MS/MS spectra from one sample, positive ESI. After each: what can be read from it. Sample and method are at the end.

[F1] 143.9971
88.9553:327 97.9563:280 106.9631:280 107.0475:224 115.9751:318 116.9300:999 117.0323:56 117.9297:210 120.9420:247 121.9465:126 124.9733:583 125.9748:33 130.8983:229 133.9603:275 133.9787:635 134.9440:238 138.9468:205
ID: Likely inorganic or metal-containing ion. Estimated probability 0.80. Retention time: 1.0 min.

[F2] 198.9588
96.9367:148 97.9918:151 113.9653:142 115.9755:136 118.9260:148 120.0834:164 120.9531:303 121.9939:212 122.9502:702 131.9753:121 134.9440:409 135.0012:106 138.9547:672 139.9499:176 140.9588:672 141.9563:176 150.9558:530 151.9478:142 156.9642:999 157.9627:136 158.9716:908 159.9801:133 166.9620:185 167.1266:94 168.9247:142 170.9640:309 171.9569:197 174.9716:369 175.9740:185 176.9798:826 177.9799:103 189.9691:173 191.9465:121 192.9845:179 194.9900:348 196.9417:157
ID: Likely inorganic or metal-containing ion. Estimated probability 0.80. Retention time: 1.0 min.

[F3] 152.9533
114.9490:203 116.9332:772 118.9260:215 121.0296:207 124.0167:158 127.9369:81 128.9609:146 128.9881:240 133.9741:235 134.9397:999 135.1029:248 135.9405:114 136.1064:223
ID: Likely inorganic or metal-containing ion. Estimated probability 0.80. Retention time: 1.0 min.

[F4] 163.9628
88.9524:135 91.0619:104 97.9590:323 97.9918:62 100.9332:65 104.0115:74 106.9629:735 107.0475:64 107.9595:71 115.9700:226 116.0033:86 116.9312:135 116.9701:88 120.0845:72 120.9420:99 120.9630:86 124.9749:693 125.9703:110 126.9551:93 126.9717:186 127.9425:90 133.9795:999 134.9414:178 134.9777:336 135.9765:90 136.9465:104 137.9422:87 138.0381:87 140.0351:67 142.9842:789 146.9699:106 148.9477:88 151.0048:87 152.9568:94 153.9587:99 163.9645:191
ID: Likely inorganic or metal-containing ion. Estimated probability 0.80. Retention time: 1.0 min.

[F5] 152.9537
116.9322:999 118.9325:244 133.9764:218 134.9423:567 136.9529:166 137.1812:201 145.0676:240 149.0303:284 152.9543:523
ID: Likely inorganic or metal-containing ion. Estimated probability 0.80. Retention time: 1.0 min.

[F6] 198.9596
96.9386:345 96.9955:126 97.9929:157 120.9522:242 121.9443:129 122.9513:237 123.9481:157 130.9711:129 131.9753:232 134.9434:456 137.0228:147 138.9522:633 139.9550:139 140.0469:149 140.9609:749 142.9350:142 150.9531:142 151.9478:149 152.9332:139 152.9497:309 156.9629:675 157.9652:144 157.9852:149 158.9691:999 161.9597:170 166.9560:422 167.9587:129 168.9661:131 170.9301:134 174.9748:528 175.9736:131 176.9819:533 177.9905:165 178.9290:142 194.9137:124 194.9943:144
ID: Likely inorganic or metal-containing ion. Estimated probability 0.65. Retention time: 1.1 min.

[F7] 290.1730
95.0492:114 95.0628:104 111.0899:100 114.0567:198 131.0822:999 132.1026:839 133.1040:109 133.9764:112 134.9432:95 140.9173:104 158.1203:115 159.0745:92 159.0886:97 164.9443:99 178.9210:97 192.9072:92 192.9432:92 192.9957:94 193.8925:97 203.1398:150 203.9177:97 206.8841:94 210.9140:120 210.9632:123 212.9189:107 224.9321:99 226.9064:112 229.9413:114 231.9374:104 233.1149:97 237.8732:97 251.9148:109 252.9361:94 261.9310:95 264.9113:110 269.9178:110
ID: Best ion formula, uncertain: C12H24N3O5+. Estimated probability 0.63. Retention time: 1.1 min.
Peaks:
- 95.0492 = C6H7O+ loss of C6H17N3O4
- 131.0822 = C5H11N2O2+ loss of C7H13NO3
- 132.1026 = C6H14NO2+ loss of C6H10N2O3
- 203.1398 = C9H19N2O3+ loss of C3H5NO2
- 233.1149 = C9H17N2O5+ loss of C3H7N
Possible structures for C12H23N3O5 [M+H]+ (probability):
- Ser-Ala-Leu, CC(C)CC(NC(=O)C(C)NC(=O)C(N)CO)C(=O)O: 0.09
- Ser-Ala-Ile, CCC(C)C(NC(=O)C(C)NC(=O)C(N)CO)C(=O)O: 0.06
- COC(=O)C(NC(=O)C(C)NC(=O)C(N)CO)C(C)C (in silico): 0.05
- other: 0.80

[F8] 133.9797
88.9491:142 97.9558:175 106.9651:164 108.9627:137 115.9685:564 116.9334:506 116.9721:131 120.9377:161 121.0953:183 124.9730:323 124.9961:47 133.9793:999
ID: Likely inorganic or metal-containing ion. Estimated probability 0.80. Retention time: 1.1 min.

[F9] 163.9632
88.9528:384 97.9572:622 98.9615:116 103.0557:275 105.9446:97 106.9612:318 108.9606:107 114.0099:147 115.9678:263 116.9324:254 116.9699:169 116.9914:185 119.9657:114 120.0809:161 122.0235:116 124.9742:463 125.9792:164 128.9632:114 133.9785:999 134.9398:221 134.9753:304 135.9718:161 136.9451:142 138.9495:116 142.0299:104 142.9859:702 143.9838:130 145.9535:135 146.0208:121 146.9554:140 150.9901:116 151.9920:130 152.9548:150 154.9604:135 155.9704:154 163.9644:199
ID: Likely inorganic or metal-containing ion. Estimated probability 0.65. Retention time: 1.1 min.

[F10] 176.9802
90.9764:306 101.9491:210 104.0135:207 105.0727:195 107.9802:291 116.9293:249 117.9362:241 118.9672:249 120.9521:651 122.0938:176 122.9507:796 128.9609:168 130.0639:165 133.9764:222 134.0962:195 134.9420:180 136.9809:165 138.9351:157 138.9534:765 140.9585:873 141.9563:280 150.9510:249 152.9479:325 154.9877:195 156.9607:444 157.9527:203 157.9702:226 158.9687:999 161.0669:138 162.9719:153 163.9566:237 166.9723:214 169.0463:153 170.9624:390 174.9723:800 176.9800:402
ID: Likely inorganic or metal-containing ion. Estimated probability 0.65. Retention time: 1.1 min.

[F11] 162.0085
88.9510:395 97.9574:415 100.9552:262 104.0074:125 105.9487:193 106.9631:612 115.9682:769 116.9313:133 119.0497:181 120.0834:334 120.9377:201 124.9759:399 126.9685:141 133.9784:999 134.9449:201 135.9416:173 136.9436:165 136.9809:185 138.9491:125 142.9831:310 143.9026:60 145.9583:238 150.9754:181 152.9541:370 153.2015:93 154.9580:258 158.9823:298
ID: Likely inorganic or metal-containing ion. Estimated probability 0.65. Retention time: 1.1 min.

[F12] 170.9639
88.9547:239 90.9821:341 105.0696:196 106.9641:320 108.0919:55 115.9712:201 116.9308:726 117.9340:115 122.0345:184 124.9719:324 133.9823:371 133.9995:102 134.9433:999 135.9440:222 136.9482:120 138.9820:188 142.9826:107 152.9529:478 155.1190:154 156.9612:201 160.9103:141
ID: Likely inorganic or metal-containing ion. Estimated probability 0.65. Retention time: 1.1 min.

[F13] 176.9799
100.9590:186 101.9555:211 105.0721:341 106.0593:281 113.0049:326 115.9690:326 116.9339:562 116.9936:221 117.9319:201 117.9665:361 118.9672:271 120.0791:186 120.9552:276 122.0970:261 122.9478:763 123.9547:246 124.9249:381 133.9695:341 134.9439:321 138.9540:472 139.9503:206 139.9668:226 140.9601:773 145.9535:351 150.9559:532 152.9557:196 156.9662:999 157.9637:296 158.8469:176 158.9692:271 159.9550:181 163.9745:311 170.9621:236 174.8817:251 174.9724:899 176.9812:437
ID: Likely inorganic or metal-containing ion. Estimated probability 0.65. Retention time: 1.1 min.

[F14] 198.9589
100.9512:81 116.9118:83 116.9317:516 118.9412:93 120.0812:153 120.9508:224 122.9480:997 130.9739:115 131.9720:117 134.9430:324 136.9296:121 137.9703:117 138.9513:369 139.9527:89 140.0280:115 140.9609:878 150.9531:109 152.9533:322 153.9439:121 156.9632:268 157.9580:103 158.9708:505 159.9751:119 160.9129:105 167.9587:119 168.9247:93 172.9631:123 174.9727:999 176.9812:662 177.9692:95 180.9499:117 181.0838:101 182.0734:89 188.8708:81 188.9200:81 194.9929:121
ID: Likely inorganic or metal-containing ion. Estimated probability 0.65. Retention time: 1.1 min.

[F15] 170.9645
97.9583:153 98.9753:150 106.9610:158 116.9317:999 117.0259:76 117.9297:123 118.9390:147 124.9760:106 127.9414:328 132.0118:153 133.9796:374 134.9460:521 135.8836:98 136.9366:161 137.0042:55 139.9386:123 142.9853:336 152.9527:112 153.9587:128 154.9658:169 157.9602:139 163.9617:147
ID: Likely inorganic or metal-containing ion. Estimated probability 0.65. Retention time: 1.1 min.

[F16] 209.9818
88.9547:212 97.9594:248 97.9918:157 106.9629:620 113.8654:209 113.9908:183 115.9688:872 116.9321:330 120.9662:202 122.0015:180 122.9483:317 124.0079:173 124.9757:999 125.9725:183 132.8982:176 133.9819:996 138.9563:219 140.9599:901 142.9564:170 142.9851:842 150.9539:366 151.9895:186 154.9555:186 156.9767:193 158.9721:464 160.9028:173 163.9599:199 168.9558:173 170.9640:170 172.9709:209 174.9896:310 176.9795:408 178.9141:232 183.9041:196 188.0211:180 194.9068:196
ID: Likely inorganic or metal-containing ion. Estimated probability 0.65. Retention time: 1.1 min.

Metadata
Source: Homo sapiens
Instrument: maXis
Preparation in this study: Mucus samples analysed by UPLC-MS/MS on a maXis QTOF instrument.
Material: sinus mucus
Study: CF sinusitis samples
Keywords: cystic fibrosis, sinusitis, sputum
Repository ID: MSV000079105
